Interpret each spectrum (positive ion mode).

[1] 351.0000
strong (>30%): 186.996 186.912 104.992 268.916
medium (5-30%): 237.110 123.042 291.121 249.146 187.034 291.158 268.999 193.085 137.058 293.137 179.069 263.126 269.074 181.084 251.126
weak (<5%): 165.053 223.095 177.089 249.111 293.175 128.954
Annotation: Likely salt cluster ion: C8H12O8Na5+. This scan alone may not settle the call. Elutes at 2.7 min.

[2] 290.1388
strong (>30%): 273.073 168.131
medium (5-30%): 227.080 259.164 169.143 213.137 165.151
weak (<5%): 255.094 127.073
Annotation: Composition C16H20NO4+; not identified further. This scan alone may not settle the call. Some main peaks are unassigned, so the spectrum may be mixed. Elutes at 2.5 min.

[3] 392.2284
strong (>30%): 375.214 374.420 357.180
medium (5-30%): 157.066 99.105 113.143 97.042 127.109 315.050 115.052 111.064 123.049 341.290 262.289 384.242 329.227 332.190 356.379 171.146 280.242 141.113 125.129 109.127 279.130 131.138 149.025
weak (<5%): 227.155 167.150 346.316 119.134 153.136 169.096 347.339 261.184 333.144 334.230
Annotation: Ion formula probably C18H34NO8+. This scan alone may not settle the call. Elutes at 2.1 min.

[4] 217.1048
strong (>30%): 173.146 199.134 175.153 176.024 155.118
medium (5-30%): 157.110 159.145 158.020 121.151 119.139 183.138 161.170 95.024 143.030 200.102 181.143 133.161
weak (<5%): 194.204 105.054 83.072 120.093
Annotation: Small ions: 95.024 C4H3N2O+. Elutes at 2.6 min.

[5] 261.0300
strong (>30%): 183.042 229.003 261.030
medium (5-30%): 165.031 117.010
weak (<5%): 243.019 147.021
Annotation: Reads as metal adduct ion. Elutes at 2.3 min.

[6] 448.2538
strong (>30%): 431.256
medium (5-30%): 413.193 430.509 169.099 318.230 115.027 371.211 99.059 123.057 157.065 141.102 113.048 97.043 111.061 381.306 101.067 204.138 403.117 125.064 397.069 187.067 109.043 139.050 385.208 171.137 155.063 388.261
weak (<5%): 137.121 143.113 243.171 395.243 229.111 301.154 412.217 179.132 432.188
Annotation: Small ions: 141.102 C7H13N2O+, 139.050 C6H7N2O2+. Elutes at 2.0 min.

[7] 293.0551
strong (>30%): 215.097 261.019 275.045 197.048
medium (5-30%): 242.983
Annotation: Reads as inorganic or metal-containing ion. This scan alone may not settle the call. Elutes at 2.5 min.

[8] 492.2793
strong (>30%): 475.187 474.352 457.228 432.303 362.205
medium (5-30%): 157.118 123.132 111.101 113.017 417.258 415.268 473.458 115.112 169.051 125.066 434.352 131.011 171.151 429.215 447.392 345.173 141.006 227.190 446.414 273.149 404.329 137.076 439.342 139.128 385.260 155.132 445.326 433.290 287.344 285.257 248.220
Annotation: Composition C23H42NO10+; not identified further. This scan alone may not settle the call. Elutes at 1.5 min.

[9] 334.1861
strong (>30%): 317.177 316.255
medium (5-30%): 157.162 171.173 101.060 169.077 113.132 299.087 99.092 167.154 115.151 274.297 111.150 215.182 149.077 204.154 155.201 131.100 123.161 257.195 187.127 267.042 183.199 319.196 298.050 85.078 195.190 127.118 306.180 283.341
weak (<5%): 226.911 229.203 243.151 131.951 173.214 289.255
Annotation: Composition C15H28NO7+; not identified further. This scan alone may not settle the call. Some main peaks are unassigned, so the spectrum may be mixed. Elutes at 2.1 min.

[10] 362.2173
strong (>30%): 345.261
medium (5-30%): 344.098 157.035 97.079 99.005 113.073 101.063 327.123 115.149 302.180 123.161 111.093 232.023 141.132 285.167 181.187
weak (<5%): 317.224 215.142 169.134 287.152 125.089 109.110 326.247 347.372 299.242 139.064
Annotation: Composition C17H32NO7+; not identified further. This scan alone may not settle the call. Some main peaks are unassigned, so the spectrum may be mixed. Elutes at 2.0 min.

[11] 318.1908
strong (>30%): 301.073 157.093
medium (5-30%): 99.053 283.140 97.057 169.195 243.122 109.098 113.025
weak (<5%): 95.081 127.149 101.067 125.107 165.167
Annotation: Composition C15H28NO6+; not identified further. This scan alone may not settle the call. Some main peaks are unassigned, so the spectrum may be mixed. Elutes at 1.7 min.

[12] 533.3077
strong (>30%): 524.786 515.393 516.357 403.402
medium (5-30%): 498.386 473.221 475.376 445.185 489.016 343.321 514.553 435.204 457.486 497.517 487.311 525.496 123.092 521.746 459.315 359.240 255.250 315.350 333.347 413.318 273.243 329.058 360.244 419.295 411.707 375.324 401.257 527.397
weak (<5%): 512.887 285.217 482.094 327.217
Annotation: Ion formula probably C30H45O8+. This scan alone may not settle the call. Some main peaks are unassigned, so the spectrum may be mixed. Elutes at 1.5 min.

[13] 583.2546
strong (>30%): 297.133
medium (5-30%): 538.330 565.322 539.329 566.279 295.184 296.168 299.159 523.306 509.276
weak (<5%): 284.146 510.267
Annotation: Ion formula probably C33H35N4O6+. This scan alone may not settle the call. Elutes at 2.3 min.
Peaks:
m/z 297.133 C15H21O6+
m/z 299.159 C14H23N2O5+

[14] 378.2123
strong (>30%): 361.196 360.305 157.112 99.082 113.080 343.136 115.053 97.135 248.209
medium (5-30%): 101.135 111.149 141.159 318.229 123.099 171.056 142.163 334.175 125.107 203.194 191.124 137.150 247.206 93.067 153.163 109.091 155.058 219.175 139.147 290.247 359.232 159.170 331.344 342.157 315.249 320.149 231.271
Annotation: Small ions: 125.107 C7H13N2+. Elutes at 2.1 min.

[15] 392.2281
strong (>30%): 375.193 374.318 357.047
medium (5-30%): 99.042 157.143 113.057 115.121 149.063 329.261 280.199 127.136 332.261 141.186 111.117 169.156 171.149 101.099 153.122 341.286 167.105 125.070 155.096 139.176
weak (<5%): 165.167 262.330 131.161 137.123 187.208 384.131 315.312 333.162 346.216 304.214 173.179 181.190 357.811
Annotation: Small ions: 171.149 C9H19N2O+, 111.117 C8H15+. Elutes at 1.7 min.

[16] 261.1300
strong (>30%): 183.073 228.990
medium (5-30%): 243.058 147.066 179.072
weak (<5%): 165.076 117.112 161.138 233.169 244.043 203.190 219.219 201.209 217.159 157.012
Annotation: Ion formula probably C10H22NaO6+. Another ion of the same compound would help confirm this. Elutes at 2.6 min.

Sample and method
Acquired on: LTQ Velos ETD
Sample: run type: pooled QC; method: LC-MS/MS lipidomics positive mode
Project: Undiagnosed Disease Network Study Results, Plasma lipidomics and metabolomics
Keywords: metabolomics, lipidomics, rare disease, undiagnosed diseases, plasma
